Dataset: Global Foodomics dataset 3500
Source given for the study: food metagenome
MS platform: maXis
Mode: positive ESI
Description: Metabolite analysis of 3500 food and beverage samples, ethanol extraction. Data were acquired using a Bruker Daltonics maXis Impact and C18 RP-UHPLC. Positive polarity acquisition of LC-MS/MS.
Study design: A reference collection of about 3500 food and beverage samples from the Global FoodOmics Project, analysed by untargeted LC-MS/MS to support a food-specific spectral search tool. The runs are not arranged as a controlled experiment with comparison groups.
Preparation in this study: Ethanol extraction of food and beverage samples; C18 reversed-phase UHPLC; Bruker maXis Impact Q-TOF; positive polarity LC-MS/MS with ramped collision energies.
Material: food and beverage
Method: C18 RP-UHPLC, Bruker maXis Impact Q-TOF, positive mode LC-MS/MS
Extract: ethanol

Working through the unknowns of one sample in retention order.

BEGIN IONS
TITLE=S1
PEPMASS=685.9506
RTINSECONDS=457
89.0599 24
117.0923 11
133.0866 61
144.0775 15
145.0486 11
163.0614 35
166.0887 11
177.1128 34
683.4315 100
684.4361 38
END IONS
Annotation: Low-mass fragments fit 144.0775 C5H10N3O2+, 133.0866 C6H13O3+, 89.0599 C4H9O2+. Formula: undetermined. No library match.

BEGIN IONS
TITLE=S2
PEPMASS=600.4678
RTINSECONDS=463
89.0607 30 C4H9O2+
133.0862 100 C6H13O3+
175.1455 7
177.1128 33 C8H17O4+
221.1403 6
365.1046 8
371.2290 8 C16H35O9+
415.2533 54 C18H39O10+
416.2572 10
600.4657 10 C30H66NO10+ (precursor)
END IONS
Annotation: [M+NH4]+ of C30H62O10; probably Polidocanol, CCCCCCCCCCCCOCCOCCOCCOCCOCCOCCOCCOCCOCCO or a near isomer. Class: Organooxygen compounds. (p = 0.73).
Chance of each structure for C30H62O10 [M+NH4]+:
  Polidocanol, CCCCCCCCCCCCOCCOCCOCCOCCOCCOCCOCCOCCOCCO, p=73%
  none of these, p=27%

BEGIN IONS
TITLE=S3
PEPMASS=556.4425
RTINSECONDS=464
89.0606 49 C4H9O2+
133.0869 100 C6H13O3+
134.0898 6
177.1122 43 C8H17O4+
221.1388 7 C10H21O5+
239.1497 5 C10H23O6+
283.1728 5
327.2026 6 C14H31O8+
365.1036 5
371.2277 44 C16H35O9+
END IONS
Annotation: [M+NH4]+ of C28H58O9; probably Octaethylene glycol monododecyl ether, CCCCCCCCCCCCOCCOCCOCCOCCOCCOCCOCCOCCO or a near isomer. Class: Organooxygen compounds. (p = 0.74).
Chance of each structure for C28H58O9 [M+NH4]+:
  Octaethylene glycol monododecyl ether, CCCCCCCCCCCCOCCOCCOCCOCCOCCOCCOCCOCCO, p=74%
  none of these, p=26%

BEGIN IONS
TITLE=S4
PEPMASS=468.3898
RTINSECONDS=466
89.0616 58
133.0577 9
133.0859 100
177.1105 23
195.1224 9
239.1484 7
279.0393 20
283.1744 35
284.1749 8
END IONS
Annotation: The ion is C24H54NO7+. A better scan would help confirm this.

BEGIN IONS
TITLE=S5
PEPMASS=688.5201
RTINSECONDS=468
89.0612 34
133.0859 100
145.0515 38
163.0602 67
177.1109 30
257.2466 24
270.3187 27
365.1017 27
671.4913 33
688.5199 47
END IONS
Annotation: [M+NH4]+ of C34H70O12; a weak lead is CCCCCCCCCCCCOCCOCCOCCOCCOCCOCCOCCOCCOCCOCCOCCO or something close to it.

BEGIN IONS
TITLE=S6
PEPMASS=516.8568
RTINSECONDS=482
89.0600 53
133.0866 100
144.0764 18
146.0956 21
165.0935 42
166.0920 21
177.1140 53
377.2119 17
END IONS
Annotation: Low-mass fragments fit 133.0866 C6H13O3+, 89.0600 C4H9O2+. Formula: undetermined. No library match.

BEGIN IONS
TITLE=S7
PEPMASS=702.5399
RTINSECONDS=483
89.0613 22
133.0867 68 C6H13O3+
163.0591 16
177.1132 28 C8H17O4+
221.1396 10 C10H21O5+
309.2815 9
365.1071 100
503.3075 42 C22H47O12+
504.3146 9
702.5383 16 C35H76NO12+ (precursor)
END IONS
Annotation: Ion formula probably C35H76NO12+. A better scan would help confirm this. (p = 0.68).
Chance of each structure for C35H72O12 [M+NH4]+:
  CCCCCCCCCCCCCOCCOCCOCCOCCOCCOCCOCCOCCOCCOCCOCCO, p=15%
  CC(C)CCCCCCCCCCOCCOCCOCCOCCOCCOCCOCCOCCOCCOCCOCCO, p=3%
  none of these, p=82%

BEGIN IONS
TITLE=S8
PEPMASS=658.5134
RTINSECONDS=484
89.0617 47
133.0868 100 C6H13O3+
134.0910 6
177.1134 43 C8H17O4+
221.1366 8
309.2800 16 C20H37O2+
365.1074 10
459.2839 48
460.2854 11
658.5150 19 C33H72NO11+ (precursor)
END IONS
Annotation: C33H72NO11+; most likely C33H68O11 as [M+NH4]+. No structure assigned. (p = 0.90).
Chance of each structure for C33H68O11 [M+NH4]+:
  CCCCCCCCCCCC(C)OCCOCCOCCOCCOCCOCCOCCOCCOCCOCCO, p=13%
  C13-Alcohol-10-ethoxylate, CCCCCCCCCCCCCOCCOCCOCCOCCOCCOCCOCCOCCOCCOCCO, p=11%
  none of these, p=76%

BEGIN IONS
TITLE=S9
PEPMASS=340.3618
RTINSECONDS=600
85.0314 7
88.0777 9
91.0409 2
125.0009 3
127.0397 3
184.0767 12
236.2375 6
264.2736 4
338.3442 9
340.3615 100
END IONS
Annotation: Low-mass fragments fit 127.0397 C6H7O3+. Formula: undetermined. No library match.

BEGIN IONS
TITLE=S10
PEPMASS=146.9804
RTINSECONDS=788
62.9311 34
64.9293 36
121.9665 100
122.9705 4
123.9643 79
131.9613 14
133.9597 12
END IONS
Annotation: Likely inorganic or metal-containing ion. (p = 0.80)

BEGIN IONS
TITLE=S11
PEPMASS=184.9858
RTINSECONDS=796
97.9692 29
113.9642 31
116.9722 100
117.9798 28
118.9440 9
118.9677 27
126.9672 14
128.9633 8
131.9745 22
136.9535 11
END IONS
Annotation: Likely inorganic or metal-containing ion. (p = 0.80)

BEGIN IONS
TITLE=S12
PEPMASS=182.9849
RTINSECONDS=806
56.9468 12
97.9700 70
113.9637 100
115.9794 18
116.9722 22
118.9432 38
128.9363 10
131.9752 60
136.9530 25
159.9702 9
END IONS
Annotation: Likely inorganic or metal-containing ion. (p = 0.80)
